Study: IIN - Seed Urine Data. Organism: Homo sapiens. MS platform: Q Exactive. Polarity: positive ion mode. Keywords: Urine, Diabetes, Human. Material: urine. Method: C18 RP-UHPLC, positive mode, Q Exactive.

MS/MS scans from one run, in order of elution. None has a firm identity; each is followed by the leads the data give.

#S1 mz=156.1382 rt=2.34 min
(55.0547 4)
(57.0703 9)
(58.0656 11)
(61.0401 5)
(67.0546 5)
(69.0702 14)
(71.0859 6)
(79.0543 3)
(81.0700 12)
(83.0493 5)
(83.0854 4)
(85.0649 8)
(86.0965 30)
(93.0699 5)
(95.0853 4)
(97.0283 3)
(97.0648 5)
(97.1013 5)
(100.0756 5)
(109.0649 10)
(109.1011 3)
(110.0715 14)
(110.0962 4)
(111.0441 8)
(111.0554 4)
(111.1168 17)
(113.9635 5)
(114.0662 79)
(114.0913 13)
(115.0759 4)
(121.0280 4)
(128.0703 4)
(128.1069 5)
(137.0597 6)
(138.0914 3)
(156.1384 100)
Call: Neutral losses: C3H6 to 114.0913, CH3NO to 111.1168. The ion is C9H18NO+. Estimated probability 0.95.

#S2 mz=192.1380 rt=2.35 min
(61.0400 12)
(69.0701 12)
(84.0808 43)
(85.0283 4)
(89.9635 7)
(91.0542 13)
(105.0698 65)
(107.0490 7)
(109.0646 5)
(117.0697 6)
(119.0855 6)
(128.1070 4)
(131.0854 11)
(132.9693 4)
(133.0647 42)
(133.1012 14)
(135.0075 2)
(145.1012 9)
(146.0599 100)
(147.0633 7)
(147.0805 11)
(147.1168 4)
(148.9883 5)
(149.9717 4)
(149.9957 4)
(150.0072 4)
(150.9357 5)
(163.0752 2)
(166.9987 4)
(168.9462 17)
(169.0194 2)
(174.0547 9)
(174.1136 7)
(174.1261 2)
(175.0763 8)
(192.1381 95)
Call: Neutral losses: C2H7N to 147.0805, C3H9N to 133.0647. Peaks explained: 133.1012 C10H13+, 133.0647 C9H9O+, 105.0698 C8H9+, 84.0808 C5H10N+. The ion is C12H18NO+. Estimated probability 0.99.

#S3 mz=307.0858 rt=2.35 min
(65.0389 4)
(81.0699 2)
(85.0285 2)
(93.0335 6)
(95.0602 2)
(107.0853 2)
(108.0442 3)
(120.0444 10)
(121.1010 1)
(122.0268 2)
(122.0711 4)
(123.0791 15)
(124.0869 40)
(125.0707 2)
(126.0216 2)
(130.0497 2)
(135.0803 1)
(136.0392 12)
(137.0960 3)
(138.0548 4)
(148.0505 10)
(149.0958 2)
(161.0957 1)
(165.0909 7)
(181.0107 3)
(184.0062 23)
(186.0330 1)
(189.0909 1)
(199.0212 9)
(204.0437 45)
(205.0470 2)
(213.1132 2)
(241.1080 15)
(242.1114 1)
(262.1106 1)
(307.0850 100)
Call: [M+H]+ of C13H14N4O3S, probably Cc1cc(C)nc(NS(=O)(=O)c2ccc(NC=O)cc2)n1. Estimated probability 0.72.
Chance of each structure for C13H14N4O3S [M+H]+: Cc1cc(C)nc(NS(=O)(=O)c2ccc(NC=O)cc2)n1 72%; something else 28%

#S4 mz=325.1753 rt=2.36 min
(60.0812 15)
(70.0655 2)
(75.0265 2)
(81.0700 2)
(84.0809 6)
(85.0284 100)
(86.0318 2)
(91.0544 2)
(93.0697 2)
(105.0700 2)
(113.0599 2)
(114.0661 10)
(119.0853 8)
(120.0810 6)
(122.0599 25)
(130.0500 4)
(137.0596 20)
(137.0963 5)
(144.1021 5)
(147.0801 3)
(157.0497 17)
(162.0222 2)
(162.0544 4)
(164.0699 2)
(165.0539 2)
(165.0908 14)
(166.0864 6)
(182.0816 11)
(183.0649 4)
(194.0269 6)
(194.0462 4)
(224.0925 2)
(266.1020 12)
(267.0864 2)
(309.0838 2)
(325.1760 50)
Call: Neutral losses: C3H9N to 266.1020. Assigned ions: 157.0497 C7H9O4+, 137.0596 C8H9O2+, 122.0599 C7H8NO+, 85.0284 C4H5O2+. Ion C16H25N2O5+, likely [M+H]+ of C16H24N2O5; structure open. Estimated probability 0.75.

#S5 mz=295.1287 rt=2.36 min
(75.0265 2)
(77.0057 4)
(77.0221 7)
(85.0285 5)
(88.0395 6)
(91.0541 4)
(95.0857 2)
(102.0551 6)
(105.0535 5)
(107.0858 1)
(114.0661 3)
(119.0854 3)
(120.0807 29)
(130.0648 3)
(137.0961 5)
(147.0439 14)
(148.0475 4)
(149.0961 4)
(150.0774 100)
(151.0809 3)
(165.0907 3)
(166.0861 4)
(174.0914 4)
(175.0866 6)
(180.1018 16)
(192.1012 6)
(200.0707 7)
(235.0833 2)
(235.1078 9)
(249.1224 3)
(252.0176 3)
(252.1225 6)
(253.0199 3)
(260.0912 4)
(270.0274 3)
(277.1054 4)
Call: Ion formula probably C14H19N2O5+.

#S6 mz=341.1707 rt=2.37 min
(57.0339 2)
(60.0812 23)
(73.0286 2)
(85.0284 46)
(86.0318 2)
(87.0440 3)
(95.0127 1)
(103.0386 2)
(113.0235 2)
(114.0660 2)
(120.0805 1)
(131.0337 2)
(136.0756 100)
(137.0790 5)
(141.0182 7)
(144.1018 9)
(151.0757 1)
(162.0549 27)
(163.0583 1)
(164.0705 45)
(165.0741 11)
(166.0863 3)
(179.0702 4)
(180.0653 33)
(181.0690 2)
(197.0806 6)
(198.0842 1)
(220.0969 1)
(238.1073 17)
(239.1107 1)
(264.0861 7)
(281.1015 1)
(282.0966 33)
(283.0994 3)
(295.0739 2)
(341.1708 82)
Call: Neutral losses: C3H9N to 282.0966. Peaks explained: 136.0756 C8H10NO+, 85.0284 C4H5O2+. Ion formula probably C16H25N2O6+. Estimated probability 0.66.

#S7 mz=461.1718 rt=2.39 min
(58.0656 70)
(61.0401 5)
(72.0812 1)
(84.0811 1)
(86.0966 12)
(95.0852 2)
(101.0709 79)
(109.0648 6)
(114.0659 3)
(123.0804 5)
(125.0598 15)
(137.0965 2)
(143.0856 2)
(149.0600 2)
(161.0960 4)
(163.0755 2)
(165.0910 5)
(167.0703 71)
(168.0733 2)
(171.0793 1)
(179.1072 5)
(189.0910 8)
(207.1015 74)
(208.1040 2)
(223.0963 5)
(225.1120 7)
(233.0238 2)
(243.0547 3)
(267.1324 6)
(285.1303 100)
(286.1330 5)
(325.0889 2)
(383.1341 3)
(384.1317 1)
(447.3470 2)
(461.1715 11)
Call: Fragments with one fitting formula: 125.0598 C7H9O2+, 109.0648 C7H9O+, 101.0709 C4H9N2O+, 86.0966 C5H12N+, 58.0656 C3H8N+.

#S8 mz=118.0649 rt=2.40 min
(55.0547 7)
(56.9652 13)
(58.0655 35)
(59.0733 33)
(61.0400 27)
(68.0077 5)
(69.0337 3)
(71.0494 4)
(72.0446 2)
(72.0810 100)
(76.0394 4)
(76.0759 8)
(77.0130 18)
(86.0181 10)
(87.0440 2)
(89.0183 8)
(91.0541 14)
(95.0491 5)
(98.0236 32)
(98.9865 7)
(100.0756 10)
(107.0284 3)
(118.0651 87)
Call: Neutral losses: HCN to 91.0541. Ion formula probably C8H8N+.

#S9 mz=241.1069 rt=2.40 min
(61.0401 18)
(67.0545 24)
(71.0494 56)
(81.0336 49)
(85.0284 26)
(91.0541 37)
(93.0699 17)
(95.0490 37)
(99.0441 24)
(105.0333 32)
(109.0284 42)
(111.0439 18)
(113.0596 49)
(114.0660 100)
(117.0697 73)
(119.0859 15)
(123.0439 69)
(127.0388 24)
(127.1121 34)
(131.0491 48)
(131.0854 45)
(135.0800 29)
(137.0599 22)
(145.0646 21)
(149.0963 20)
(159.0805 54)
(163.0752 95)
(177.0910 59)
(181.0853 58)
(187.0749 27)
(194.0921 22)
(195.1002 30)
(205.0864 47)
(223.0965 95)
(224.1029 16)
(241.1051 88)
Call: Neutral losses: H2O to 223.0965, 2 H2O to 205.0864, C2H4O2 to 181.0853, CH2O2 + H2O to 177.0910. Fragments with one fitting formula: 123.0439 C7H7O2+, 117.0697 C9H9+, 114.0660 C4H8N3O+, 113.0596 C6H9O2+, 71.0494 C4H7O+.

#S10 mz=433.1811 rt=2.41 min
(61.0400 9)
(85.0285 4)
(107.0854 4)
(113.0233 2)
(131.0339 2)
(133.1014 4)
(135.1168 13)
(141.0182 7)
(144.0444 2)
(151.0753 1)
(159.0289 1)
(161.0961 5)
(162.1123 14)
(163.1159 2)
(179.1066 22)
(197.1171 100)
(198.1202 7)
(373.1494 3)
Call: Ion C18H29N2O10+, likely [M+H]+ of C18H28N2O10; structure open. A better scan would help confirm this. Estimated probability 0.82.

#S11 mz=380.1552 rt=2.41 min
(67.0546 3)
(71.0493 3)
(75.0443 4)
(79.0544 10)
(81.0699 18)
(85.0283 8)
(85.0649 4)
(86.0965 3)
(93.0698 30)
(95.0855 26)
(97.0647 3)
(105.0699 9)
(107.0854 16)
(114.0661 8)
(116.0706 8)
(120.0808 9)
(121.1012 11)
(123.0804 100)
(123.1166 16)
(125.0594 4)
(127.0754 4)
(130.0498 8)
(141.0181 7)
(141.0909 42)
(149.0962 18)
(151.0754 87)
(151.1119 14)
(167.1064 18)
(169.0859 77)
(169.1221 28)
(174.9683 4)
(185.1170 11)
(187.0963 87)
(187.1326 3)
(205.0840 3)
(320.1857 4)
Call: Ion C15H26NO10+, likely [M+NH4]+ of C15H22O10; structure open. Estimated probability 0.88.

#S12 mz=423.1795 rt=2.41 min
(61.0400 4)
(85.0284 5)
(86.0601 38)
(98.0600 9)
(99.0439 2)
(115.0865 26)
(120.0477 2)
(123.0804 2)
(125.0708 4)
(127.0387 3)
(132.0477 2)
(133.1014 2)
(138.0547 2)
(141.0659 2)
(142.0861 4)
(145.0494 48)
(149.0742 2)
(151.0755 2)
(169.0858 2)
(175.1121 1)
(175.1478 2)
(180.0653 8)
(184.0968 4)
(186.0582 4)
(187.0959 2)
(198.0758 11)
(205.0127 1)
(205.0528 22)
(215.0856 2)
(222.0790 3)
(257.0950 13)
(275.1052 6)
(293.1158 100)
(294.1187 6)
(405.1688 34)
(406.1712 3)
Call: Neutral losses: H2O to 405.1688. Tentatively CC(C)(CO)C(O)C(=O)NCCC(=O)NCCSC(=O)CC(O)CCC(=O)O (C17H30N2O8S, [M+H]+). Estimated probability 0.66.
Chance of each structure for C17H30N2O8S [M+H]+: CC(C)(CO)C(O)C(=O)NCCC(=O)NCCSC(=O)CC(O)CCC(=O)O 66%; something else 34%

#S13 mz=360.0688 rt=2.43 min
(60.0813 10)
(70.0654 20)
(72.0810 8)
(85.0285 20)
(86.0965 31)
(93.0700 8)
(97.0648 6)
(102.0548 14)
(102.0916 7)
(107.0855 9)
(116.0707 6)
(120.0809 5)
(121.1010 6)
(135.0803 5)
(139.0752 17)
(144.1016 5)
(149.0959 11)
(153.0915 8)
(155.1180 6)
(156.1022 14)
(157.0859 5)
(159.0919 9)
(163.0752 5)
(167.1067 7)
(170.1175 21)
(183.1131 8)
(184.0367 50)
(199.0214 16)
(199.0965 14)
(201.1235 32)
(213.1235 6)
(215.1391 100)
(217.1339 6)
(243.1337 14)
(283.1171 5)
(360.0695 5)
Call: Neutral losses: C6H8O6 to 184.0367. Ion C15H15NNaO8+, likely [M+Na]+ of C15H15NO8; structure open.

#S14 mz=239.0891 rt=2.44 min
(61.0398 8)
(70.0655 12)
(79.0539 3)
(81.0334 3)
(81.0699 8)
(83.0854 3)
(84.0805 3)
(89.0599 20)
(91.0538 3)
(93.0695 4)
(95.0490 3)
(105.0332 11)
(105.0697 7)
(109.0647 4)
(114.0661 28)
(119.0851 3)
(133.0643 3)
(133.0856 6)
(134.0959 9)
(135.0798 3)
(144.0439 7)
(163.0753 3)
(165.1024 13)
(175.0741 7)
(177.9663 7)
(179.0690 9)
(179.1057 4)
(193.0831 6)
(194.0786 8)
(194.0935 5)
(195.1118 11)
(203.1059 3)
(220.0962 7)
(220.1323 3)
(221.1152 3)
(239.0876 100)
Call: Neutral losses: CH2O2 to 193.0831, C2H4O2 to 179.0690, CH2O2 + H2O to 175.0741. Fragments with one fitting formula: 165.1024 C9H13N2O+, 134.0959 C9H12N+, 114.0661 C4H8N3O+, 89.0599 C4H9O2+, 70.0655 C4H8N+. Possible markers: 89.0599 (polyethylene glycol unit), 70.0655 (proline immonium).

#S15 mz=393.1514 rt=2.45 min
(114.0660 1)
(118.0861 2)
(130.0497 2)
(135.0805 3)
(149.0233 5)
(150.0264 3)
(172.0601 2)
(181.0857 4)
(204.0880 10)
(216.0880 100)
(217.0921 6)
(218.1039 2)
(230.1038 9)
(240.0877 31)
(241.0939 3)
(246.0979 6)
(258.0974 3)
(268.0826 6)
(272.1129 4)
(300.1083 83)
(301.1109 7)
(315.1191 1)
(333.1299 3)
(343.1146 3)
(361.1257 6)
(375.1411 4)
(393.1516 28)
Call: Tentatively COC(=O)NC(C(=O)OC)C(O)Cc1c(C)nc2n(C)c3nc[nH]c3c(=O)n12 (C16H20N6O6, [M+H]+). Estimated probability 0.67.
Chance of each structure for C16H20N6O6 [M+H]+: COC(=O)NC(C(=O)OC)C(O)Cc1c(C)nc2n(C)c3nc[nH]c3c(=O)n12 67%; COC(=O)NC(CC(O)c1c(C)nc2n(C)c3nc[nH]c3c(=O)n12)C(=O)OC (in silico) 3%; something else 30%
